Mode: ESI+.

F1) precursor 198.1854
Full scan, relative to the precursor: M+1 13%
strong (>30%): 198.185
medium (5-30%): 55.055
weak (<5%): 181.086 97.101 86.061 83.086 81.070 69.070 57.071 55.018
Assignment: [M+H]+ of C12H23NO; best candidate, uncertain: Azacyclotridecan-2-one, O=C1CCCCCCCCCCCN1. Retention time: 1.9 min. Energy setting: 57.
Peak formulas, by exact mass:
55.018: C3H3O+
55.055: C4H7+
57.071: C4H9+
69.070: C5H9+
81.070: C6H9+
83.086: C6H11+
86.061: C4H8NO+
97.101: C7H13+
198.185: C12H24NO+ (precursor)
Candidates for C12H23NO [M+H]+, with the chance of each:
Azacyclotridecan-2-one, O=C1CCCCCCCCCCCN1: 61%
something else: 39%

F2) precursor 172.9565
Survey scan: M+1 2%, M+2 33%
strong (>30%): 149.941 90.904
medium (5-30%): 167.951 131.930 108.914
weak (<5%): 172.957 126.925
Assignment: Likely inorganic or metal-containing ion. Retention time: 0.4 min. Energy setting: 57.

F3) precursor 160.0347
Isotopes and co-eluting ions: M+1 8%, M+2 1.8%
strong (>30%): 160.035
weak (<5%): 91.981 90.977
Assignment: Likely inorganic or metal-containing ion. A better scan would help confirm this. Retention time: 2.5 min. Energy setting: 57.

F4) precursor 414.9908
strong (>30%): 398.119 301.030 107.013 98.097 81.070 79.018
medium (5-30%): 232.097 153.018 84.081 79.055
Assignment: Small ions: 98.097 C6H12N+, 84.081 C5H10N+, 81.070 C6H9+, 79.055 C6H7+, 79.018 C5H3O+. The spectrum may be mixed. Retention time: 0.8 min. Energy setting: 57.

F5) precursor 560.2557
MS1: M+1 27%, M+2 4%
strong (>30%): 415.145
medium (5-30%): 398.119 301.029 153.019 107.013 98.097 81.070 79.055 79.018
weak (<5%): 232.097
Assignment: Small ions: 98.097 C6H12N+, 81.070 C6H9+, 79.055 C6H7+, 79.018 C5H3O+. Retention time: 0.4 min. Energy setting: 57.

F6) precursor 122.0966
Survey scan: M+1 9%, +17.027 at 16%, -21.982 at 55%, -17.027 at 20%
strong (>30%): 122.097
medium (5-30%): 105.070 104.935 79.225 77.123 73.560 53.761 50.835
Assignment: Composition C8H12N+; not identified further. A better scan would help confirm this. Retention time: 3.7 min. Energy setting: 57.

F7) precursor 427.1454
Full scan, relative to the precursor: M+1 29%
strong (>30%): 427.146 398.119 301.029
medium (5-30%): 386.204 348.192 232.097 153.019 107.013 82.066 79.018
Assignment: Small ions: 82.066 C5H8N+, 79.018 C5H3O+. Retention time: 0.4 min. Energy setting: 57.

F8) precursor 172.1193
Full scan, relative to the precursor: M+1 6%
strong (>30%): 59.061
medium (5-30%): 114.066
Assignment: Best ion formula, uncertain: C6H14N5O+. Retention time: 1.7 min. Energy setting: 57.
Peak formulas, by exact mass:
59.061: C2H7N2+
114.066: C4H8N3O+ (C2H6N2 lost)

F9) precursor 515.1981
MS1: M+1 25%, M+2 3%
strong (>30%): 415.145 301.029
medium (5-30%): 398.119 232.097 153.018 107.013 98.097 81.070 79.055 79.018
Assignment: Formula candidates: C28H30F3N2O2S+ (score 0.70, explains 95%). Assuming C28H30F3N2O2S+: fragment formulas: 415.145 C23H22F3N2S+, 398.119 C23H19F3NS+, 301.029 C17H8F3S+, 232.097 C11H16F2NS+, 153.018 C5H7F2OS+, 98.097 C6H12N+, 81.070 C6H9+. Retention time: 0.4 min. Energy setting: 57.

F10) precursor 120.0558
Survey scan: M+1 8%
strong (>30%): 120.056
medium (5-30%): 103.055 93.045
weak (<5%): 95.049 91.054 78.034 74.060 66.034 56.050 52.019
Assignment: C6H6N3+; most likely C6H5N3 as [M+H]+. No structure assigned. Retention time: 1.7 min. Energy setting: 57.

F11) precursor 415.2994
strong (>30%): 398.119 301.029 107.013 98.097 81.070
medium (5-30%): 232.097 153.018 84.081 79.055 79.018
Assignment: Small ions: 153.018 C7H5O4+, 98.097 C6H12N+, 84.081 C5H10N+, 81.070 C6H9+, 79.055 C6H7+, 79.018 C5H3O+. The spectrum may be mixed. Retention time: 0.8 min. Energy setting: 57.

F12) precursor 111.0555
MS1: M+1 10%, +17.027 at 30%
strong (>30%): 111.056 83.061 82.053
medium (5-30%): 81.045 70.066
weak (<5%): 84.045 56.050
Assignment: [M+H]+ of C5H6N2O, probably Imidazole-4-acetaldehyde, O=CCc1c[nH]cn1. Class: Azoles. Retention time: 1.7 min. Energy setting: 57.
Peak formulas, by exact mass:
56.050: C3H6N+ (C2HNO lost)
81.045: C4H5N2+ (CH2O lost)
83.061: C4H7N2+ (CO lost)
111.056: C5H7N2O+ (precursor)
Candidates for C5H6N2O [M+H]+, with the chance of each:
Imidazole-4-acetaldehyde, O=CCc1c[nH]cn1: 82%
something else: 18%

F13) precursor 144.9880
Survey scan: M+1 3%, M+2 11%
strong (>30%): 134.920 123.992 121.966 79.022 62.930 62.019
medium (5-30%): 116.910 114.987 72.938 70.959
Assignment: Likely inorganic or metal-containing ion. Retention time: 0.6 min. Energy setting: 57.

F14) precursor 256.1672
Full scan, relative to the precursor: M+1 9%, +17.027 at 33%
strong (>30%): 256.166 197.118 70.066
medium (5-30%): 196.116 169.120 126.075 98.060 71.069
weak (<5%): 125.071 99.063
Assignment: Formula candidates: C10H27NO4P+ (score 0.59, explains 47%). Assuming C10H27NO4P+: main product ions: 98.060 C5H8NO+, 70.066 C4H8N+. Retention time: 2.3 min. Energy setting: 57.

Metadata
Mass spectrometer: Thermo Q Exactive HF hybrid Orbitrap
Run details: dose: 20 µM; treatment: Flecainidehydrochloride; run type: medium control; medium: Brain Heart Infusion; material: bacterial growth medium; chromatography: HILIC; ACQUITY UPLC BEH Amide (150 x 2.1mm,1.7um)
Dataset: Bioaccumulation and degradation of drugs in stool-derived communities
